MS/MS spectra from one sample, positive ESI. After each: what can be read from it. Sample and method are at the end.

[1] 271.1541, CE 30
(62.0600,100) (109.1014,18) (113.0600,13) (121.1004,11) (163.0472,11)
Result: Best ion formula, uncertain: C14H23O5+. This ion alone may not settle the call. Some main peaks are unassigned, so the spectrum may be mixed. The spectrum may be mixed. It comes off at 128 s.

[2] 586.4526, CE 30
(85.1014,53)[C6H13+] (89.0596,100)[C4H9O2+] (127.7145,28) (133.0863,71)[C6H13O3+] (272.5991,32)
Result: Best ion formula, uncertain: C29H64NO10+. It comes off at 128 s.

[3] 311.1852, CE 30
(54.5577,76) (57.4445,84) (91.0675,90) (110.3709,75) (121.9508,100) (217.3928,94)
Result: Best ion formula, uncertain: C17H27O5+. This scan alone may not settle the call. Some main peaks are unassigned, so the spectrum may be mixed. The spectrum may be mixed. It comes off at 128 s.

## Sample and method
Source: Caenorhabditis elegans
MS platform: Thermo Orbitrap ID-X Tribrid
Medium: NGM plates with OP50, 51 mM NaCl
Time: day 1 adult
Material: whole worms (day 1 adults)
Method: positive mode lipidomics, C18
Genotype: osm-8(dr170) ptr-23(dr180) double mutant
Sample: sample source: C.Elegans tissue
Project: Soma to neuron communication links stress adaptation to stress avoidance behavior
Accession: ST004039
